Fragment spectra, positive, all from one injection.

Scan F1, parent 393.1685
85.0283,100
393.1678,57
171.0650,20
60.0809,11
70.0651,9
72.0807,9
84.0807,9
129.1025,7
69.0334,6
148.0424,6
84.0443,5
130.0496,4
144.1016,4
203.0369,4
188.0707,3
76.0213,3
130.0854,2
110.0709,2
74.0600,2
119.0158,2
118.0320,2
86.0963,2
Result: Ion C16H29N2O7S+, likely [M+H]+ of C16H28N2O7S; structure open. Likely class: Carboxylic acids and derivatives. It comes off at 181 s.
Annotated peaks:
393.1678: precursor
203.0369: C8H11O4S+
171.0650: C8H11O4+
148.0424: C5H10NO2S+
144.1016: C7H14NO2+
130.0496: C5H8NO3+
129.1025: C6H13N2O+
85.0283: C4H5O2+
84.0807: C5H10N+
84.0443: C4H6NO+
72.0807: C4H10N+
70.0651: C4H8N+
69.0334: C4H5O+
60.0809: C3H10N+
Possible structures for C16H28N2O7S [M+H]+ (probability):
0.15 CC(=O)NC(CSC(C)CC(=O)OC(CC(=O)[O-])C[N+](C)(C)C)C(=O)O (in silico)
0.04 CC(=O)NC(CSCC(C)C(=O)OC(CC(=O)[O-])C[N+](C)(C)C)C(=O)O (in silico)
0.81 other

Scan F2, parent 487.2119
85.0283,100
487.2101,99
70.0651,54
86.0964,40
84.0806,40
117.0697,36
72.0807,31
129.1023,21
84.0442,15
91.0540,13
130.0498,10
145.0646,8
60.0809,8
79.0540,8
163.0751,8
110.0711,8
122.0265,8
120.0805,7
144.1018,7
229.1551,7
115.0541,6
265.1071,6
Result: By mass alone: 144.1018 C7H14NO2+, 130.0498 C5H8NO3+, 129.1023 C6H13N2O+, 120.0805 C8H10N+, 117.0697 C9H9+, 115.0541 C9H7+, 110.0711 C5H8N3+, 91.0540 C7H7+, 86.0964 C5H12N+, 85.0283 C4H5O2+, 84.0806 C5H10N+, 84.0442 C4H6NO+, 79.0540 C6H7+, 72.0807 C4H10N+, 70.0651 C4H8N+, 60.0809 C3H10N+. It comes off at 222 s.

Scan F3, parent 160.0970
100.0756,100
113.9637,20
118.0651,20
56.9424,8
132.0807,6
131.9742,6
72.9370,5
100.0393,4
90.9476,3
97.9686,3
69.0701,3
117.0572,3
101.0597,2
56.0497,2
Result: Ion C7H14NO3+, likely [M+H]+ of C7H13NO3; structure open. It comes off at 84 s.
Annotated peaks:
100.0756: C5H10NO+ (loss of C2H4O2)
100.0393: C4H6NO2+ (loss of C3H8O)

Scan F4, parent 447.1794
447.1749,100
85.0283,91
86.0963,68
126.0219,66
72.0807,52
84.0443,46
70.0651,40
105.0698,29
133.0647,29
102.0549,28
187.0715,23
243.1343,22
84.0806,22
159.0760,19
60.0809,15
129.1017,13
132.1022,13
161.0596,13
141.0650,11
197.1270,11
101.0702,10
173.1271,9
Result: Candidate ion formulas, none certain: C19H31N2O8S+ (97% of fragment height). By mass alone: 159.0760 C6H11N2O3+, 141.0650 C6H9N2O2+, 132.1022 C6H14NO2+, 105.0698 C8H9+, 102.0549 C4H8NO2+, 101.0702 C4H9N2O+, 86.0963 C5H12N+, 85.0283 C4H5O2+, 84.0806 C5H10N+, 84.0443 C4H6NO+, 72.0807 C4H10N+, 70.0651 C4H8N+, 60.0809 C3H10N+. It comes off at 203 s.

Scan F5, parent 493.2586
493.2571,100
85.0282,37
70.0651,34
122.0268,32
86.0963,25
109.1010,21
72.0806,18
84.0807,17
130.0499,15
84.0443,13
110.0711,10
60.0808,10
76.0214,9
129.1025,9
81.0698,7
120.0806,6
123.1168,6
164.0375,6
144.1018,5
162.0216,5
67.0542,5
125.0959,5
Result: By mass alone: 144.1018 C7H14NO2+, 130.0499 C5H8NO3+, 129.1025 C6H13N2O+, 125.0959 C8H13O+, 123.1168 C9H15+, 120.0806 C8H10N+, 110.0711 C5H8N3+, 109.1010 C8H13+, 86.0963 C5H12N+, 85.0282 C4H5O2+, 84.0807 C5H10N+, 84.0443 C4H6NO+, 81.0698 C6H9+, 72.0806 C4H10N+, 70.0651 C4H8N+, 67.0542 C5H7+, 60.0808 C3H10N+. It comes off at 238 s.

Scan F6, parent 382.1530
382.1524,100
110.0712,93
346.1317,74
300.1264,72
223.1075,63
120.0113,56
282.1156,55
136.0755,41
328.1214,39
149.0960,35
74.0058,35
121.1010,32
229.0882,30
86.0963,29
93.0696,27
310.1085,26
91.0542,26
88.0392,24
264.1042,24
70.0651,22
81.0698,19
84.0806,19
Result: Neutral losses: 2 H2O to 346.1317, 3 H2O to 328.1214. By mass alone: 149.0960 C10H13O+, 136.0755 C8H10NO+, 121.1010 C9H13+, 110.0712 C5H8N3+, 93.0696 C7H9+, 91.0542 C7H7+, 88.0392 C3H6NO2+, 86.0963 C5H12N+, 84.0806 C5H10N+, 81.0698 C6H9+, 70.0651 C4H8N+. It comes off at 227 s.

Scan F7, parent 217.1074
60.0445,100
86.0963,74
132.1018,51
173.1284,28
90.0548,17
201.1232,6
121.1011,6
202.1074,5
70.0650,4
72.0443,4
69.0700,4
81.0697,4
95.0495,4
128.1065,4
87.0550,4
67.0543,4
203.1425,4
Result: By mass alone: 86.0963 C5H12N+, 60.0445 C2H6NO+. It comes off at 153 s.

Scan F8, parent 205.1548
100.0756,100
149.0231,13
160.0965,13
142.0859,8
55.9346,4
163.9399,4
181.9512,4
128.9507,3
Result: Best ion formula, uncertain: C9H21N2O3+. It comes off at 121 s.
Annotated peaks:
160.0965: C7H14NO3+ (loss of C2H7N)
142.0859: C7H12NO2+ (loss of C2H9NO)
100.0756: C5H10NO+

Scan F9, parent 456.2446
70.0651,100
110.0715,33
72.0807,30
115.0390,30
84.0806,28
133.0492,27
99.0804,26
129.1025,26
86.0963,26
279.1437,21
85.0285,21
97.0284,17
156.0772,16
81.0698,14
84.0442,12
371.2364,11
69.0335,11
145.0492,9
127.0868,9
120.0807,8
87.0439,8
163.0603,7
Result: Candidate ion formulas, none certain: C20H34N5O7+ (96% of fragment height). By mass alone: 129.1025 C6H13N2O+, 127.0868 C6H11N2O+, 120.0807 C8H10N+, 115.0390 C5H7O3+, 99.0804 C6H11O+, 97.0284 C5H5O2+, 87.0439 C4H7O2+, 86.0963 C5H12N+, 85.0285 C4H5O2+, 84.0806 C5H10N+, 84.0442 C4H6NO+, 81.0698 C6H9+, 72.0807 C4H10N+, 70.0651 C4H8N+, 69.0335 C4H5O+. It comes off at 203 s.

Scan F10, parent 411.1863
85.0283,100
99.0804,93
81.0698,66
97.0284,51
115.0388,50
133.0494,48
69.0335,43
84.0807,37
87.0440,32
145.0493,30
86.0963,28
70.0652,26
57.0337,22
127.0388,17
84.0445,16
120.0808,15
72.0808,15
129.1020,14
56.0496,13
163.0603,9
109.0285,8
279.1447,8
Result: By mass alone: 129.1020 C6H13N2O+, 127.0388 C6H7O3+, 120.0808 C8H10N+, 115.0388 C5H7O3+, 109.0285 C6H5O2+, 99.0804 C6H11O+, 97.0284 C5H5O2+, 87.0440 C4H7O2+, 86.0963 C5H12N+, 85.0283 C4H5O2+, 84.0807 C5H10N+, 84.0445 C4H6NO+, 81.0698 C6H9+, 72.0808 C4H10N+, 70.0652 C4H8N+, 69.0335 C4H5O+, 57.0337 C3H5O+, 56.0496 C3H6N+. It comes off at 200 s.

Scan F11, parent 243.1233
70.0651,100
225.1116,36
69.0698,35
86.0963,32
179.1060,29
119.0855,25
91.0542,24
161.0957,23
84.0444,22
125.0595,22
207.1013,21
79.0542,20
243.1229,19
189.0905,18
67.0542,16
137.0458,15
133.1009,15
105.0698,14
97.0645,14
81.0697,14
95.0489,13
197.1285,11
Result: Neutral losses: H2O to 225.1116, 2 H2O to 207.1013, 3 H2O to 189.0905, CH2O2 + H2O to 179.1060. By mass alone: 137.0458 C5H5N4O+, 133.1009 C10H13+, 125.0595 C7H9O2+, 119.0855 C9H11+, 105.0698 C8H9+, 97.0645 C6H9O+, 95.0489 C6H7O+, 91.0542 C7H7+, 86.0963 C5H12N+, 84.0444 C4H6NO+, 81.0697 C6H9+, 79.0542 C6H7+, 70.0651 C4H8N+, 69.0698 C5H9+, 67.0542 C5H7+. It comes off at 239 s.

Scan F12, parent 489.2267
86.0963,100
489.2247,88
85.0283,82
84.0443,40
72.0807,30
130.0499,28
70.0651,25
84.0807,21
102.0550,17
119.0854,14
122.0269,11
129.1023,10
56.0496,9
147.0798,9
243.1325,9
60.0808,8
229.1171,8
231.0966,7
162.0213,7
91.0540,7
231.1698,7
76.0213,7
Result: Candidate ion formulas, none certain: C22H37N2O8S+ (96% of fragment height). By mass alone: 130.0499 C5H8NO3+, 129.1023 C6H13N2O+, 119.0854 C9H11+, 102.0550 C4H8NO2+, 91.0540 C7H7+, 86.0963 C5H12N+, 85.0283 C4H5O2+, 84.0807 C5H10N+, 84.0443 C4H6NO+, 72.0807 C4H10N+, 70.0651 C4H8N+, 60.0808 C3H10N+, 56.0496 C3H6N+. It comes off at 231 s.

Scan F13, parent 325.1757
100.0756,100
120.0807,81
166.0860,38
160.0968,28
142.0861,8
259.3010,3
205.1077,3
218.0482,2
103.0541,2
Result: Candidate ion formulas, none certain: C16H25N2O5+ (92% of fragment height). If right, neutral C16H24N2O5, [M+H]+. Assuming C16H25N2O5+: main product ions: 166.0860 C9H12NO2+, 160.0968 C7H14NO3+, 142.0861 C7H12NO2+, 120.0807 C8H10N+, 100.0756 C5H10NO+. It comes off at 103 s.

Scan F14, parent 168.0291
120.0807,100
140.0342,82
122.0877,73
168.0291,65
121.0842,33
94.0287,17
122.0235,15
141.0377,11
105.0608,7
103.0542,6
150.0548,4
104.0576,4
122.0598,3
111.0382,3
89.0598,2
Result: Ion C7H6NO4+, likely [M+H]+ of C7H5NO4; structure open. Much of the strong signal is not assigned to this ion. It comes off at 86 s.

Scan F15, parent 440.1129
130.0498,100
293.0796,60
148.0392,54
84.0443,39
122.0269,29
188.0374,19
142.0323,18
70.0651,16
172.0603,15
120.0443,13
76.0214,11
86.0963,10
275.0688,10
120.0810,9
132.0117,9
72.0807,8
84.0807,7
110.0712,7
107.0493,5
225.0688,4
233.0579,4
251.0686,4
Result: Ion C18H22N3O8S+, likely [M+H]+ of C18H21N3O8S; structure open. Likely class: Carboxylic acids and derivatives. It comes off at 239 s.
Annotated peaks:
293.0796: C10H17N2O6S+
275.0688: C10H15N2O5S+
188.0374: C7H10NO3S+
172.0603: C7H10NO4+
148.0392: C8H6NO2+
142.0323: C6H8NOS+
132.0117: C4H6NO2S+
130.0498: C5H8NO3+
122.0269: C3H8NO2S+
120.0810: C8H10N+
120.0443: C7H6NO+
110.0712: C5H8N3+
107.0493: C7H7O+
86.0963: C5H12N+
84.0807: C5H10N+
84.0443: C4H6NO+
76.0214: C2H6NS+
72.0807: C4H10N+
70.0651: C4H8N+
Possible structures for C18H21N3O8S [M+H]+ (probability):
0.12 CC(=O)NC(CCC(=O)NC(CSC(=O)c1ccccc1NC=O)C(=O)O)C(=O)O (in silico)
0.88 other

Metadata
Species: Mus musculus
MS platform: Q Exactive
Project: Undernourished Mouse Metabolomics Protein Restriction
